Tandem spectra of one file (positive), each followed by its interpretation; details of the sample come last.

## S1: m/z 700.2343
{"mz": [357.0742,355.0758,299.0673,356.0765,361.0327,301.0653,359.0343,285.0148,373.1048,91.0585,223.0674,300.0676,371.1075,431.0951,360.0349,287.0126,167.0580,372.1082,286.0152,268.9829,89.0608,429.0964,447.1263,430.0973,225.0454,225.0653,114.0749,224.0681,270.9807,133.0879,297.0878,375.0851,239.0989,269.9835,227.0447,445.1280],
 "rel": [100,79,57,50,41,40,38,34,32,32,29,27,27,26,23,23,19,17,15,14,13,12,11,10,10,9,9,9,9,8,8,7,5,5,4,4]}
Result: Likely siloxane background ion. This scan alone may not settle the call. Retention time: 694 s.

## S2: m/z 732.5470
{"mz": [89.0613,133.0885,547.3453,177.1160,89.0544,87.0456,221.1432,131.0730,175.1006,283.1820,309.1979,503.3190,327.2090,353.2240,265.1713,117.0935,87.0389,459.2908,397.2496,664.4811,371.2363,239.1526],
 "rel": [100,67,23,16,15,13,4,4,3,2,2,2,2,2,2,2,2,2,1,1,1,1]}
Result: Ion formula C36H78NO13+; adduct and structure open. This scan alone may not settle the call. Much of the strong signal is not assigned to this ion. Retention time: 697 s.

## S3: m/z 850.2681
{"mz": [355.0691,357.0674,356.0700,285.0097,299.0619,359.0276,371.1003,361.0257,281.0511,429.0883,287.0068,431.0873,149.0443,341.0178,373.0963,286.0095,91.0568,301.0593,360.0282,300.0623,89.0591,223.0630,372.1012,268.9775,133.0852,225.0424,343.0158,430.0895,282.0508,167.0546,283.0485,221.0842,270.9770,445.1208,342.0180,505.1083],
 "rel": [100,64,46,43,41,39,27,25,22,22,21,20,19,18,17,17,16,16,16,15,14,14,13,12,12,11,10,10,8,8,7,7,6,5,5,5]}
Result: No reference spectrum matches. Formula: undetermined. Low-mass fragments fit 149.0443 C5H9O5+, 89.0591 C4H9O2+. Retention time: 700 s.

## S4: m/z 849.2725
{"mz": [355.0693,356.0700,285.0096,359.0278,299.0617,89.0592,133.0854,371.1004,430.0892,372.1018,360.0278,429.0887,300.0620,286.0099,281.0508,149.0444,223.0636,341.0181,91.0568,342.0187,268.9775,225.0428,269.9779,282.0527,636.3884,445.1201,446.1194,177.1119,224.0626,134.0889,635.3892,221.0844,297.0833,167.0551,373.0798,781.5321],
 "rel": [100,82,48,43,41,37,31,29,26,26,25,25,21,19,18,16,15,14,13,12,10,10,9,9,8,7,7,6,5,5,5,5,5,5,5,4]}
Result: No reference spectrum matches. Formula: undetermined. Low-mass fragments fit 149.0444 C5H9O5+, 89.0592 C4H9O2+. Commonly read as 89.0592 (polyethylene glycol unit), though other structures fit. Retention time: 700 s.

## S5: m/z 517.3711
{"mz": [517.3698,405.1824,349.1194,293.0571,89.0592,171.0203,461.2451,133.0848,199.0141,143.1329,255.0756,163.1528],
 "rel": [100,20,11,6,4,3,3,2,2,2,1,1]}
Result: Ion formula C26H54NaO8+; adduct and structure open. This ion alone may not settle the call. Retention time: 702 s.

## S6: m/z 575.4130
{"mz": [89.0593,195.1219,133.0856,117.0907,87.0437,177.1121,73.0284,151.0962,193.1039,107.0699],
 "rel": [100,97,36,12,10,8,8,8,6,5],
 "ion": ["C4H9O2+","C8H19O5+","","C6H13O2+","C4H7O2+","C8H17O4+","C3H5O2+","C6H15O4+","","C4H11O3+"]}
Result: Likely formula C29H60O9 ([M+Na]+, ion C29H60NaO9+). This ion alone may not settle the call. Retention time: 702 s.

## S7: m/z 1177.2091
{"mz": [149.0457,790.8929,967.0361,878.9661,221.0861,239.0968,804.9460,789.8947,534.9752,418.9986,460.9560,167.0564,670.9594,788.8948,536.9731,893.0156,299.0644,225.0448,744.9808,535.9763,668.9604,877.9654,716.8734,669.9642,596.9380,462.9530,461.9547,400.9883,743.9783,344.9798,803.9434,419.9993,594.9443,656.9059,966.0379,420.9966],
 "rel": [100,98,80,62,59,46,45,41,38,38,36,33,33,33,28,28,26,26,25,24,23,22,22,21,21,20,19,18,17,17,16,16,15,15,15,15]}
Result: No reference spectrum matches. Formula: undetermined. Low-mass fragments fit 167.0564 C6H7N4O2+, 149.0457 C6H5N4O+. Retention time: 704 s.

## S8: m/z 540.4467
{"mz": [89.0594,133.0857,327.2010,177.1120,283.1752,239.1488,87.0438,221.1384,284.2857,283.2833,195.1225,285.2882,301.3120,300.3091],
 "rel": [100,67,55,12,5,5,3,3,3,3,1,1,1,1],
 "ion": ["","","C14H31O8+","","C12H27O7+","C10H23O6+","","","","","","","",""]}
Result: Tentatively CCCCCCCCCCCCCCOCCOCCOCCOCCOCCOCCOCCO or a related isomer (C28H58O8, [M+NH4]+). Class: Organooxygen compounds. Retention time: 704 s.
Structure candidates for C28H58O8 [M+NH4]+, most likely first: CCCCCCCCCCCCCCOCCOCCOCCOCCOCCOCCOCCO: 61%; other: 39%

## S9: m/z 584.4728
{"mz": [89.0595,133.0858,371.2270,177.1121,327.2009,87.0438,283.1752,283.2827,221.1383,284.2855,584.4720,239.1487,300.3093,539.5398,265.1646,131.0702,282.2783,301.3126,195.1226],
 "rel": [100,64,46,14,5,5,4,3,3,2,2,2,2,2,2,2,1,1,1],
 "ion": ["C4H9O2+","","C16H35O9+","C8H17O4+","C14H31O8+","C4H7O2+","C12H27O7+","","","","precursor","","","","","","","",""]}
Result: Tentatively CCCCCCCCCCCCCCOCCOCCOCCOCCOCCOCCOCCOCCO or a related isomer (C30H62O9, [M+NH4]+). Class: Organooxygen compounds. Retention time: 704 s.
Structure candidates for C30H62O9 [M+NH4]+, most likely first: CCCCCCCCCCCCCCOCCOCCOCCOCCOCCOCCOCCOCCO: 60%; other: 40%

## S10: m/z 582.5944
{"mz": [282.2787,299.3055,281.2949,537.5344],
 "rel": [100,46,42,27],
 "ion": ["C18H36NO+","C18H39N2O+","C18H37N2+","C34H69N2O2+ (loss of C2H7N)"]}
Result: Tentatively N-[2-(hexadecanoylamino)ethyl]octadecanamide, CCCCCCCCCCCCCCCCCC(=O)NCCNC(=O)CCCCCCCCCCCCCCC or a related isomer (C36H72N2O2, [M+NH4]+). Retention time: 705 s.
Structure candidates for C36H72N2O2 [M+NH4]+, most likely first: N-[2-(hexadecanoylamino)ethyl]octadecanamide, CCCCCCCCCCCCCCCCCC(=O)NCCNC(=O)CCCCCCCCCCCCCCC: 65%; other: 35%

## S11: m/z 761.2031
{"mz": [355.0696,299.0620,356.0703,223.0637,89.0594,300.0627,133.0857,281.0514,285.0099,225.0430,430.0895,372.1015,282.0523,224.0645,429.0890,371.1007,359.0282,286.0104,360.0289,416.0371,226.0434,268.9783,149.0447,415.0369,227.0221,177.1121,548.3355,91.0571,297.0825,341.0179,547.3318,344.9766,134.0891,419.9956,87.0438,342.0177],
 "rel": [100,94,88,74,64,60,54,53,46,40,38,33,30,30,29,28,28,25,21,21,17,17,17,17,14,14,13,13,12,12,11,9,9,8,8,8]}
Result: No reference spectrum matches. Formula: undetermined. Low-mass fragments fit 89.0594 C4H9O2+, 87.0438 C4H7O2+. Commonly read as 89.0594 (polyethylene glycol unit), though other structures fit. Retention time: 705 s.

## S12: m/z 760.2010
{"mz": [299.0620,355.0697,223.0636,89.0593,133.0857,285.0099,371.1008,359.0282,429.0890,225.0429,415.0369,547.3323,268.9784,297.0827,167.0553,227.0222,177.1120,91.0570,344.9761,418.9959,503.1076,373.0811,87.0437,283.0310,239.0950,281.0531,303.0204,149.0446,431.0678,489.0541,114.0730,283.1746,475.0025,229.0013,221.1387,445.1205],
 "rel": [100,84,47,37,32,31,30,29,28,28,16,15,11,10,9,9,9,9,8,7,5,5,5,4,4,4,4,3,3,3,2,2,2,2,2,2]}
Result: Likely siloxane background ion. Retention time: 705 s.

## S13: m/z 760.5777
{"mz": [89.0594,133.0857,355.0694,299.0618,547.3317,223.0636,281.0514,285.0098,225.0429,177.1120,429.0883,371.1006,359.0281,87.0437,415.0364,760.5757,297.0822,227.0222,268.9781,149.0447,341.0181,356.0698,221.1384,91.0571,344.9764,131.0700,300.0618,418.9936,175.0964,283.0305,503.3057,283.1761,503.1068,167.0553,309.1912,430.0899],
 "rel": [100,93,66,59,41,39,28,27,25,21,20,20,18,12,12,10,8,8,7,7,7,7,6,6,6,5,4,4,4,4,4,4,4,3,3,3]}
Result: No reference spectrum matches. Formula: undetermined. Low-mass fragments fit 131.0700 C6H11O3+, 89.0594 C4H9O2+, 87.0437 C4H7O2+. Commonly read as 89.0594 (polyethylene glycol unit), though other structures fit. Retention time: 706 s.

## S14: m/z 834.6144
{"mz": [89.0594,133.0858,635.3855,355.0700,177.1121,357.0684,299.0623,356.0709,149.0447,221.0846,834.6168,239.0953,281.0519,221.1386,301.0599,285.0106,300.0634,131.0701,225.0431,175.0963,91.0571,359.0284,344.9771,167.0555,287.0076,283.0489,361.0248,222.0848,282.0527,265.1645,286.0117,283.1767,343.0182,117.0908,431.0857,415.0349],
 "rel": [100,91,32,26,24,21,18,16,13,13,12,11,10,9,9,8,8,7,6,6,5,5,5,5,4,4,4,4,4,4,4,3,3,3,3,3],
 "ion": ["C4H9O2+","","C28H59O15+ (loss of C13H29N)","C8H19O15+","C8H17O4+","","","","C5H9O5+","","precursor","","","C10H21O5+","","","","C6H11O3+","","C8H15O4+","","","","C5H11O6+","","","","","","","","","","","",""]}
Result: Likely formula C41H84O15 ([M+NH4]+, ion C41H88NO15+). Class: Organooxygen compounds. This scan alone may not settle the call. Retention time: 706 s.
Structure candidates for C41H84O15 [M+NH4]+, most likely first: CCCCCCCCCCCCCOCCOCCOCCOCCOCCOCCOCCOCCOCCOCCOCCOCCOCCOCCO: 35%; CC(C)CCCCCCCCCCOCCOCCOCCOCCOCCOCCOCCOCCOCCOCCOCCOCCOCCOCCO: 3%; other: 62%

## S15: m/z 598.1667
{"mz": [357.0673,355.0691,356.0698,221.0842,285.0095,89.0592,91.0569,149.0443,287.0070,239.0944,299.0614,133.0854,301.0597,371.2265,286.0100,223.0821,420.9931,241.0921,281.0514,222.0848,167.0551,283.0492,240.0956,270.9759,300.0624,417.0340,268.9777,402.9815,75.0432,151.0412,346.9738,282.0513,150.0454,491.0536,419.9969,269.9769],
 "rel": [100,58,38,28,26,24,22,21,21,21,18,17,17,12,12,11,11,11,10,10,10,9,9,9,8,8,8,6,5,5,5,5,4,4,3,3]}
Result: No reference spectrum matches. Formula: undetermined. Low-mass fragments fit 149.0443 C5H9O5+, 89.0592 C4H9O2+. Commonly read as 89.0592 (polyethylene glycol unit), though other structures fit. Retention time: 708 s.

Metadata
Mass spectrometer: Orbitrap ID-X
Preparation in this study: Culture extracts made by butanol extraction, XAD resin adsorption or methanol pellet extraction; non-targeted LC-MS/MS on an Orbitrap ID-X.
Run type: standard
Method: Orbitrap ID-X LC-MS/MS
Title: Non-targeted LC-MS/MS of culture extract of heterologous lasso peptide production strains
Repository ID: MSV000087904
